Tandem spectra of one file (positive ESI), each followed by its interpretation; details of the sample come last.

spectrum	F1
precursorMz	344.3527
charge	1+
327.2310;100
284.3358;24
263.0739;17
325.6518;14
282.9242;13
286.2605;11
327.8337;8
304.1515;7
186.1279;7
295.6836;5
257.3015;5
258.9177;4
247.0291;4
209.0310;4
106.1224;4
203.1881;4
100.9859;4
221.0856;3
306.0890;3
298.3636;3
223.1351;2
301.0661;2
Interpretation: Ion formula probably C21H46NO2+. Some main peaks are unassigned, so the spectrum may be mixed. It comes off at 10.7 min.

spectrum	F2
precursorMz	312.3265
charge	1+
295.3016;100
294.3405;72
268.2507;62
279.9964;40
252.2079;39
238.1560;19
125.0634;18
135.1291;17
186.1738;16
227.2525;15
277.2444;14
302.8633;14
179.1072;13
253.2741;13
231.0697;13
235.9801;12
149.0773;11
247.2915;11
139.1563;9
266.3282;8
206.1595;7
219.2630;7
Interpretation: Composition C20H42NO+; not identified further. Some main peaks are unassigned, so the spectrum may be mixed. It comes off at 10.9 min.

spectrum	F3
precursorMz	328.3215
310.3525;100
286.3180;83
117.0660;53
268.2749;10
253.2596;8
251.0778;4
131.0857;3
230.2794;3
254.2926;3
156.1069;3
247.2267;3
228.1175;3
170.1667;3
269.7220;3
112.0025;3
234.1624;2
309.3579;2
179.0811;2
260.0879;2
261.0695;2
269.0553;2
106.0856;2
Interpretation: Ion formula probably C20H42NO2+. Some main peaks are unassigned, so the spectrum may be mixed. It comes off at 10.9 min.

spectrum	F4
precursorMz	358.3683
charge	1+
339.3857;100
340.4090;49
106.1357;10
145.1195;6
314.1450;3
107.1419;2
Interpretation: Ion formula probably C22H48NO2+. It comes off at 11.0 min.

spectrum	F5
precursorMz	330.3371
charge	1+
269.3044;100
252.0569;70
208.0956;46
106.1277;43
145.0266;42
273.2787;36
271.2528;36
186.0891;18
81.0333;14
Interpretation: Composition C20H44NO2+; not identified further. Some main peaks are unassigned, so the spectrum may be mixed. It comes off at 11.2 min.

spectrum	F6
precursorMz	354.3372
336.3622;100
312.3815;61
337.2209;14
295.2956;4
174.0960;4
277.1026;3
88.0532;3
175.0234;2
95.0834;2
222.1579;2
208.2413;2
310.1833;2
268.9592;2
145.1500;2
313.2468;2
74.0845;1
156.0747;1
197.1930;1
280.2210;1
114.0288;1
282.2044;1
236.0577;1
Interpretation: Ion formula probably C22H44NO2+. This scan alone may not settle the call. Some main peaks are unassigned, so the spectrum may be mixed. It comes off at 11.2 min.

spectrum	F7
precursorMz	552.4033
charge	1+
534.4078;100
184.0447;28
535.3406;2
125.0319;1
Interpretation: Ion formula probably C28H59NO7P+. Some main peaks are unassigned, so the spectrum may be mixed. It comes off at 11.3 min.

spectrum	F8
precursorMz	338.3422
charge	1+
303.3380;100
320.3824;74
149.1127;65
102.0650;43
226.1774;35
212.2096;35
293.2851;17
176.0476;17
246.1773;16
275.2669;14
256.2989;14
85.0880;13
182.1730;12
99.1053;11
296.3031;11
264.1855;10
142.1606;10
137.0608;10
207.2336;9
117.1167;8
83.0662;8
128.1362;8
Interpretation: Ion formula probably C22H44NO+. This scan alone may not settle the call. Some main peaks are unassigned, so the spectrum may be mixed. It comes off at 11.3 min.

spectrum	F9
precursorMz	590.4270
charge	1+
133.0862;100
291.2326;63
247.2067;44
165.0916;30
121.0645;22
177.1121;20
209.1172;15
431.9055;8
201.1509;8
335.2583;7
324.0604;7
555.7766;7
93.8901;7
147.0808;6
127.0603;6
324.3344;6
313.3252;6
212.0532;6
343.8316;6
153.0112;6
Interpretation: Tentatively CCCCCCCCCc1ccc(OCCOCCOCCOCCOCCOCCOCCOCCO)cc1 or a related isomer (C31H56O9, [M+NH4]+). It comes off at 11.3 min.
Peak assignments: 121.0645: C8H9O+; 147.0808: C10H11O+; 165.0916: C10H13O2+; 209.1172: C12H17O3+; 247.2067: C17H27O+; 291.2326: C19H31O2+
Structure candidates for C31H56O9 [M+NH4]+, most likely first: 0.33 CCCCCCCCCc1ccc(OCCOCCOCCOCCOCCOCCOCCOCCO)cc1; 0.04 CCC(C)CCC(CC)c1ccc(OCCOCCOCCOCCOCCOCCOCCOCCO)cc1; 0.04 CCCCCCC(C)(C)c1ccc(OCCOCCOCCOCCOCCOCCOCCOCCO)cc1; 0.03 CCCCC(CCCC)c1ccc(OCCOCCOCCOCCOCCOCCOCCOCCO)cc1; 0.56 other

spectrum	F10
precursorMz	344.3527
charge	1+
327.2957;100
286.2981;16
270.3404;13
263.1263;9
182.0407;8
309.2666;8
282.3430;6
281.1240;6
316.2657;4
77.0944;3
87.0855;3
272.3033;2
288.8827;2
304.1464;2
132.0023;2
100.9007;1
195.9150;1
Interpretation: Ion formula probably C21H46NO2+. This scan alone may not settle the call. Some main peaks are unassigned, so the spectrum may be mixed. It comes off at 11.3 min.

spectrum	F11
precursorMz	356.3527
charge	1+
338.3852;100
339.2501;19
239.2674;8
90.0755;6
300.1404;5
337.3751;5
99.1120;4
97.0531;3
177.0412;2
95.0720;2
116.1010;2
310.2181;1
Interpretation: Ion formula probably C22H46NO2+. Some main peaks are unassigned, so the spectrum may be mixed. It comes off at 11.4 min.

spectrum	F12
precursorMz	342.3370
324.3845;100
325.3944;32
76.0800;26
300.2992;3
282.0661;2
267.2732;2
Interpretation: Ion formula probably C21H44NO2+. Some main peaks are unassigned, so the spectrum may be mixed. It comes off at 11.4 min.

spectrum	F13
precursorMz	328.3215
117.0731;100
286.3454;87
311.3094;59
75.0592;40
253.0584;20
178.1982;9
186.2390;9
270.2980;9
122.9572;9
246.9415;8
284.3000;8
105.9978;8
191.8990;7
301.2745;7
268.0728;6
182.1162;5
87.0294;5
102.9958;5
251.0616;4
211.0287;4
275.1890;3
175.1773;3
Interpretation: Ion formula probably C20H42NO2+. This scan alone may not settle the call. Some main peaks are unassigned, so the spectrum may be mixed. It comes off at 11.4 min.

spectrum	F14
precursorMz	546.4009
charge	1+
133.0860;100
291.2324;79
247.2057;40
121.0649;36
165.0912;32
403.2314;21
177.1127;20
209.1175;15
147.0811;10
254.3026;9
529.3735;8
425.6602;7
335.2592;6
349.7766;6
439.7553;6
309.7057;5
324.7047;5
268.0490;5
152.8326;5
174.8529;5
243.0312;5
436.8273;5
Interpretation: Tentatively CCCCCCCCCc1ccc(OCCOCCOCCOCCOCCOCCOCCO)cc1 or a related isomer (C29H52O8, [M+NH4]+). It comes off at 11.5 min.
Peak assignments: 121.0649: C8H9O+; 147.0811: C10H11O+; 165.0912: C10H13O2+; 209.1175: C12H17O3+; 247.2057: C17H27O+; 291.2324: C19H31O2+; 529.3735: C29H53O8+ (NH3 lost)
Structure candidates for C29H52O8 [M+NH4]+, most likely first: 0.21 CCCCCCCCCc1ccc(OCCOCCOCCOCCOCCOCCOCCO)cc1; 0.17 CCCCCCC(C)(C)c1ccc(OCCOCCOCCOCCOCCOCCOCCO)cc1; 0.62 other

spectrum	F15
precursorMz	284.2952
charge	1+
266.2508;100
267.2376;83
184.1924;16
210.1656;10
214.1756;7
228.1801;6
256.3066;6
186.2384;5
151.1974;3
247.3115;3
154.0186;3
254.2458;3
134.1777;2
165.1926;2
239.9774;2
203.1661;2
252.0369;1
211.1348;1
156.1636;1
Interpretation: Ion formula probably C18H38NO+. This scan alone may not settle the call. Some main peaks are unassigned, so the spectrum may be mixed. It comes off at 11.5 min.

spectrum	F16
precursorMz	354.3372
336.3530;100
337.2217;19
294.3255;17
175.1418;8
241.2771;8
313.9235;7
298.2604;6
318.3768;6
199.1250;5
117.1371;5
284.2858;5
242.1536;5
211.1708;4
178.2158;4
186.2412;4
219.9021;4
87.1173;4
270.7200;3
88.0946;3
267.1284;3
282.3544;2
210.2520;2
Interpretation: Ion formula probably C22H44NO2+. Some main peaks are unassigned, so the spectrum may be mixed. It comes off at 11.6 min.

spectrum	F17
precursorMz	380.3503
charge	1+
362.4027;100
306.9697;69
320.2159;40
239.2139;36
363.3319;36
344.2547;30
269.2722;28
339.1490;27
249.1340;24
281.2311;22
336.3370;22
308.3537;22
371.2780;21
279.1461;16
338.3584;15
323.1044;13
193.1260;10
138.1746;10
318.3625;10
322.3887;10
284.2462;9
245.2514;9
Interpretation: Composition C22H47NNaO2+; not identified further. This ion alone may not settle the call. Some main peaks are unassigned, so the spectrum may be mixed. It comes off at 11.6 min.

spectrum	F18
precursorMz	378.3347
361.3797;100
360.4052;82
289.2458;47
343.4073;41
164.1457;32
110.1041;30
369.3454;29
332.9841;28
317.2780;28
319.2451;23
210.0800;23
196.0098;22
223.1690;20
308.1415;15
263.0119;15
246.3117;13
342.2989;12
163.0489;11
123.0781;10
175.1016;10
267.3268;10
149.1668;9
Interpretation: Composition C22H45NNaO2+; not identified further. This ion alone may not settle the call. Some main peaks are unassigned, so the spectrum may be mixed. It comes off at 11.6 min.

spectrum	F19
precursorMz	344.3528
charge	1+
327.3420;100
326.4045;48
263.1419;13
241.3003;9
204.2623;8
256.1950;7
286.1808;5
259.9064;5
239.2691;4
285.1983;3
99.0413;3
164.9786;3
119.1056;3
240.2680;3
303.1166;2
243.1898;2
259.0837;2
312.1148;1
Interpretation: Composition C21H46NO2+; not identified further. This scan alone may not settle the call. Some main peaks are unassigned, so the spectrum may be mixed. It comes off at 11.7 min.

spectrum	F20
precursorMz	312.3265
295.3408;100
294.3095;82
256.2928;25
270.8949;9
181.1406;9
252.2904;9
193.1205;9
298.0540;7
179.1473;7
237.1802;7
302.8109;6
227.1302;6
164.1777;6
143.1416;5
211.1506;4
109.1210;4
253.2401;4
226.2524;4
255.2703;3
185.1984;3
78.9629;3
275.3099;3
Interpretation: Ion formula probably C20H42NO+. Some main peaks are unassigned, so the spectrum may be mixed. It comes off at 11.7 min.

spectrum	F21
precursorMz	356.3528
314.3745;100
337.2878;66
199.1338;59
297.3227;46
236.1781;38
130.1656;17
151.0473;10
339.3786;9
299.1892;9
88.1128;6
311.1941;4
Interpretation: Ion formula probably C22H46NO2+. Some main peaks are unassigned, so the spectrum may be mixed. It comes off at 11.8 min.

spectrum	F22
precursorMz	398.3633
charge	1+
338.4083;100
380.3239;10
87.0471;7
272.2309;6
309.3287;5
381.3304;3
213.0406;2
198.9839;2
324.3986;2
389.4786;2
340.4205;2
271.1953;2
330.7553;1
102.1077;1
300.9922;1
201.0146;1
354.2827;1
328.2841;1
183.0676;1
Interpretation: Composition C24H48NO3+; not identified further. This scan alone may not settle the call. Some main peaks are unassigned, so the spectrum may be mixed. It comes off at 11.8 min.

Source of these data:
Organism or sample type: Homo sapiens
MS platform: LTQ Orbitrap Velos
Preparation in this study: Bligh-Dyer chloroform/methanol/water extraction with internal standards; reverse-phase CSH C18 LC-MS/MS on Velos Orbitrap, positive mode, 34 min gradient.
Strain: HEK293T
Time: 48 h
Treatment: viral protein NSP1 plasmid
Material: cells
Dataset: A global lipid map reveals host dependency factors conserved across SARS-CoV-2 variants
